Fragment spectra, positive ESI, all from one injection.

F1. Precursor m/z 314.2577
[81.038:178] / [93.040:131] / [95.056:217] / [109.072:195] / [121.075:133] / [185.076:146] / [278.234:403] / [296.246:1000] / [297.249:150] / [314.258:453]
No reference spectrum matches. No formula scored well. Mass differences fit H2O to 296.246. It comes off at 4.0 min.

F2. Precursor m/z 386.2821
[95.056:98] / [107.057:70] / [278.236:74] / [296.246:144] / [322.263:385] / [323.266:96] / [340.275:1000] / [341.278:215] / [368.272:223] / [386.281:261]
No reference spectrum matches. Tentative formulas, best first: C23H36N3O2+, score 0.39. Mass differences fit H2O to 368.272, CH2O2 to 340.275. It comes off at 4.0 min.

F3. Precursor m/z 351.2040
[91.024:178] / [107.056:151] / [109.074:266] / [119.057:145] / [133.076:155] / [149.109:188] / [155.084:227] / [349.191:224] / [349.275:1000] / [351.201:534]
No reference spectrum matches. No formula scored well. Fragments with one fitting formula: 133.076 C8H9N2+. It comes off at 4.0 min.

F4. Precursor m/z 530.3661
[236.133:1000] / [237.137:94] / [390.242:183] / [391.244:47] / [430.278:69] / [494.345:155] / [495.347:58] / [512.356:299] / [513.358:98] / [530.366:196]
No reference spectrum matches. No formula scored well. Mass differences fit H2O to 512.356, 2 H2O to 494.345. It comes off at 4.1 min.

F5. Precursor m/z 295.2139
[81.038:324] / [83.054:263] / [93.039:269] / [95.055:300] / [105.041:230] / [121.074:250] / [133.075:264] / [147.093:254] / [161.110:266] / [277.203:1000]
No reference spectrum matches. No formula scored well. Mass differences fit H2O to 277.203. Fragments with one fitting formula: 133.075 C8H9N2+. It comes off at 4.1 min.

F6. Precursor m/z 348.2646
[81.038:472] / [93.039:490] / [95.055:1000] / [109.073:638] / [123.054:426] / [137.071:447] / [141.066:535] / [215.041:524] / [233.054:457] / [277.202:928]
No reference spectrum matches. No formula scored well. It comes off at 4.2 min.

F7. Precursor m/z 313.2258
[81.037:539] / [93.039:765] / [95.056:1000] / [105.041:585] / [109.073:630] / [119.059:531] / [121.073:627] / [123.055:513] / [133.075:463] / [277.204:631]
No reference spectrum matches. No formula scored well. Mass differences fit 2 H2O to 277.204. Fragments with one fitting formula: 133.075 C8H9N2+. It comes off at 4.2 min.

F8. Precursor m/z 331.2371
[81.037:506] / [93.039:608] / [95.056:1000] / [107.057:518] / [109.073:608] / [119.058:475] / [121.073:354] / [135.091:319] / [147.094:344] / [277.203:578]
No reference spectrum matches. No formula scored well. Fragments with one fitting formula: 135.091 C8H11N2+. It comes off at 4.3 min.

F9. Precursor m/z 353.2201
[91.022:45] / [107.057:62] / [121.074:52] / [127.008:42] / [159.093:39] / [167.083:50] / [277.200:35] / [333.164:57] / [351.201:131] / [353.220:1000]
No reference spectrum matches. No formula scored well. It comes off at 4.3 min.

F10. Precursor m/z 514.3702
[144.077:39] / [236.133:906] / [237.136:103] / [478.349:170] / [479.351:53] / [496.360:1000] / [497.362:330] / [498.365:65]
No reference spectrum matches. No formula scored well. Mass differences fit H2O to 496.360, 2 H2O to 478.349. It comes off at 4.3 min.

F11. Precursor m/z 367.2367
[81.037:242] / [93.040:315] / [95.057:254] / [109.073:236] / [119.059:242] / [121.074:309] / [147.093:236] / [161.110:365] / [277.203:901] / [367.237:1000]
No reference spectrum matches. No formula scored well. It comes off at 4.3 min.

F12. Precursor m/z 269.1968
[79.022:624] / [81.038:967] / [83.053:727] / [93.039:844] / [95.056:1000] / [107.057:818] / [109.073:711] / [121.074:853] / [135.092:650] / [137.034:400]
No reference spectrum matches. No formula scored well. It comes off at 4.3 min.

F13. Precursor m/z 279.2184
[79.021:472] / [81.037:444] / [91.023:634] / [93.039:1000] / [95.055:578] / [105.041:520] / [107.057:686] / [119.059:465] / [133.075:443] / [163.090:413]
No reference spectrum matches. No formula scored well. Fragments with one fitting formula: 133.075 C8H9N2+. It comes off at 4.4 min.

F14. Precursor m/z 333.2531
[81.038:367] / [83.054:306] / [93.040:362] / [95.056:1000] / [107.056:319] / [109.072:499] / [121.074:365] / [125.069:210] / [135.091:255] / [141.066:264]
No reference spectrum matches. No formula scored well. Fragments with one fitting formula: 141.066 C6H9N2O2+. It comes off at 4.4 min.

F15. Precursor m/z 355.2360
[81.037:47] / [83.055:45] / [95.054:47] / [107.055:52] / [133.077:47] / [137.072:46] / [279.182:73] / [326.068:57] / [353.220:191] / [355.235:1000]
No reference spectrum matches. No formula scored well. It comes off at 4.4 min.

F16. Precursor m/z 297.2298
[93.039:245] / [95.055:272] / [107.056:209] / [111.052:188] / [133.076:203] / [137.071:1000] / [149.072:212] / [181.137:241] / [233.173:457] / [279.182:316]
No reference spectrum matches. No formula scored well. Fragments with one fitting formula: 137.071 C7H9N2O+, 133.076 C8H9N2+. It comes off at 4.4 min.

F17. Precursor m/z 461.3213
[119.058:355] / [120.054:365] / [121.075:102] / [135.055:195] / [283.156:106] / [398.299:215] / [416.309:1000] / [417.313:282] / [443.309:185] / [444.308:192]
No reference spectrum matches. No formula scored well. Mass differences fit H2O to 443.309. It comes off at 4.5 min.

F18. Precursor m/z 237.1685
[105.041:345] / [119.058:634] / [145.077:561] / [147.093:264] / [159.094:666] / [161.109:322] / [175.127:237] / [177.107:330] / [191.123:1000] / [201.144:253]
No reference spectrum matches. No formula scored well. It comes off at 4.6 min.

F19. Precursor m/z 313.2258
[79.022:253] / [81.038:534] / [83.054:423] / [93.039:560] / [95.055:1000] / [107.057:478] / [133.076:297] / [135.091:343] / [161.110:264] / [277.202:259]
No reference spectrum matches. No formula scored well. Fragments with one fitting formula: 135.091 C8H11N2+, 133.076 C8H9N2+. It comes off at 4.6 min.

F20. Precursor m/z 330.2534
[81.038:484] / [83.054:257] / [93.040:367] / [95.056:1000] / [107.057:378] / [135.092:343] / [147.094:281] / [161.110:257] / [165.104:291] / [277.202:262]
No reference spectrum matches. No formula scored well. Fragments with one fitting formula: 135.092 C8H11N2+. It comes off at 4.6 min.

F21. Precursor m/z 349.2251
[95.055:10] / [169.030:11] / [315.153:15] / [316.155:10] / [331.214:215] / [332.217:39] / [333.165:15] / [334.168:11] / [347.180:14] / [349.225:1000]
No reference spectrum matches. Tentative formulas, best first: C18H29N4O3+, score 0.11. Mass differences fit H2O to 331.214. It comes off at 4.7 min.

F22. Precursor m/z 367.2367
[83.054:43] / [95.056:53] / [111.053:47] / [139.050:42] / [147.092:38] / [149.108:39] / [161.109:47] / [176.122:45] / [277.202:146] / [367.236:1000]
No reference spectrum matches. No formula scored well. Fragments with one fitting formula: 149.108 C9H13N2+, 139.050 C6H7N2O2+. It comes off at 4.7 min.

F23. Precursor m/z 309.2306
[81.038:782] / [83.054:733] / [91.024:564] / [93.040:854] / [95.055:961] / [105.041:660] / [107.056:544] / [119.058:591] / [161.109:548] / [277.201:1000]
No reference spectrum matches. No formula scored well. It comes off at 4.7 min.

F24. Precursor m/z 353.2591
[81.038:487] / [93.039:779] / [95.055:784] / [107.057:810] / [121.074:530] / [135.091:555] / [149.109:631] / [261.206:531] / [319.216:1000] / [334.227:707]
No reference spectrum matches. No formula scored well. It comes off at 4.7 min.

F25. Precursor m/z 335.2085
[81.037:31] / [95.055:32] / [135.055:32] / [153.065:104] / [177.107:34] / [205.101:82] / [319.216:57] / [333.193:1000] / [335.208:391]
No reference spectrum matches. Tentative formulas, best first: C17H27N4O3+, score 0.35. It comes off at 4.8 min.

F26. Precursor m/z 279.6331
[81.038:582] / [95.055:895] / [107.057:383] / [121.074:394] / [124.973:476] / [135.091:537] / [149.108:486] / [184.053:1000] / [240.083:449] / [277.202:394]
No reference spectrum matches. No formula scored well. It comes off at 4.8 min.

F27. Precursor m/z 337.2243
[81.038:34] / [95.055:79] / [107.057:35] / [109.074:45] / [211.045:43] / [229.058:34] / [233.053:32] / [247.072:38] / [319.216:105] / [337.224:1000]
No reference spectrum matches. No formula scored well. It comes off at 4.8 min.

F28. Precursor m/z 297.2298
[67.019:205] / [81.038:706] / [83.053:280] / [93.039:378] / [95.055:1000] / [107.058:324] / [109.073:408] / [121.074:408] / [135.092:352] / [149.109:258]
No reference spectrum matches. No formula scored well. Fragments with one fitting formula: 135.092 C8H11N2+. It comes off at 4.9 min.

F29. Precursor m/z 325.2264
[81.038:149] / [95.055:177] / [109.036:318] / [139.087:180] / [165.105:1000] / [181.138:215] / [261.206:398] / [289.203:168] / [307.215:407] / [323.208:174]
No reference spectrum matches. No formula scored well. Mass differences fit H2O to 307.215. It comes off at 4.9 min.

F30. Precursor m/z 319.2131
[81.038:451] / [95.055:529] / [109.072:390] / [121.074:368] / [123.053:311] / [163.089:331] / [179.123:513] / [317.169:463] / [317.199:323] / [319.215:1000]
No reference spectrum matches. No formula scored well. It comes off at 5.0 min.

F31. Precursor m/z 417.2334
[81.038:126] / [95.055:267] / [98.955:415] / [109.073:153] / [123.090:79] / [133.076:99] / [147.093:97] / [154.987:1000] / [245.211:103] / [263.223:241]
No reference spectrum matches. No formula scored well. Fragments with one fitting formula: 133.076 C8H9N2+. It comes off at 5.0 min.

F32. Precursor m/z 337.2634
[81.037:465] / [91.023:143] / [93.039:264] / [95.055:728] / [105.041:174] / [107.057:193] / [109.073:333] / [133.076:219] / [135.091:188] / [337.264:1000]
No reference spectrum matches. No formula scored well. Fragments with one fitting formula: 135.091 C8H11N2+, 133.076 C8H9N2+. It comes off at 5.0 min.

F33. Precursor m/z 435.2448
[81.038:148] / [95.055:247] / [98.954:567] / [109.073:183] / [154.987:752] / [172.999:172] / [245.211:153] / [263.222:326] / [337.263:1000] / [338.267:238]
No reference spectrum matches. No formula scored well. It comes off at 5.1 min.

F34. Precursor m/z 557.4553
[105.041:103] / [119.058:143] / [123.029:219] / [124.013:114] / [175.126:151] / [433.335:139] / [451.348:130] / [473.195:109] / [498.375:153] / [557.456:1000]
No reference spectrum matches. No formula scored well. It comes off at 5.1 min.

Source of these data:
Sample origin: Amanita silvicola
Mass spectrometer: impact HD
Material: mushroom fruiting body tissue
Extract: methanol
Setting: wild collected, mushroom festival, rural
Data set: Mount Pisgah Mushrooms 2019 Samples
